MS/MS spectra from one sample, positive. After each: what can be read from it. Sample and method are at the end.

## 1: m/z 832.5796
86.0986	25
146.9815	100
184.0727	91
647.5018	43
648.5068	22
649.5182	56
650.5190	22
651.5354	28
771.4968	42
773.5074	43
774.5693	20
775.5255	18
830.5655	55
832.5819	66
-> Neutral losses: C3H9N to 773.5074. Best ion formula, uncertain: C48H83NO8P+. A better scan would help confirm this. (p = 0.89). Retention 580 s.

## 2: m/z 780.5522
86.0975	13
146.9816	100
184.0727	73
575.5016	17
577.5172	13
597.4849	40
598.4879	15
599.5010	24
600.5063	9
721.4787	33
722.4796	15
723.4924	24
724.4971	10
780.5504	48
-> Neutral losses: C3H9N to 721.4787. Assigned ions: 723.4924 C39H73NaO8P+, 721.4787 C39H71NaO8P+, 146.9816 C2H5NaO4P+. A weak lead: PC 34:2, C42H80NO8P, [M+Na]+. (p = 0.51). Retention 602 s.

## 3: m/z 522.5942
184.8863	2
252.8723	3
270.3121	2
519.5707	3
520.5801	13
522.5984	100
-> Reads as inorganic or metal-containing ion. (p = 0.80). Retention 606 s.

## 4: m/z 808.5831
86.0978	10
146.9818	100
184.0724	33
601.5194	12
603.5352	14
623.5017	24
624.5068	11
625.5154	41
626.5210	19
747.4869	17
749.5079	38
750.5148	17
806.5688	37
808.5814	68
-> Neutral losses: C3H9N to 749.5079. Assigned ions: 749.5079 C41H75NaO8P+, 146.9818 C2H5NaO4P+. Best ion formula, uncertain: C44H84NNaO8P+. Class: Glycerophospholipids. (p = 0.52). Retention 612 s.

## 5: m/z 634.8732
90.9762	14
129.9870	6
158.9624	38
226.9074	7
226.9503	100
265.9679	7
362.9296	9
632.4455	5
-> Reads as inorganic or metal-containing ion. (p = 0.80). Retention 634 s.

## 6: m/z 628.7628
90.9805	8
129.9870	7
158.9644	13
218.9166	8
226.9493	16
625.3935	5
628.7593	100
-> Reads as inorganic or metal-containing ion. (p = 0.80). Retention 640 s.

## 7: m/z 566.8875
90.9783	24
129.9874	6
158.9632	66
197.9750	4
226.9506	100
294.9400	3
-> Reads as inorganic or metal-containing ion. (p = 0.80). Retention 644 s.

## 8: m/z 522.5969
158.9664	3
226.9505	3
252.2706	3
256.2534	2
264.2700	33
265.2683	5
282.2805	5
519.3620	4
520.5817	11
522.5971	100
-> Best ion formula, uncertain: C36H76N+. Retention 652 s.

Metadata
Species: Mus musculus
Instrument: impact
Preparation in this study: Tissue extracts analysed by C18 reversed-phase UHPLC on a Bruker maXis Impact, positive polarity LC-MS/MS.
Method: C18 RP-UHPLC positive maXis Impact
Treatment: GBS colonization
Material: vagina
Tags: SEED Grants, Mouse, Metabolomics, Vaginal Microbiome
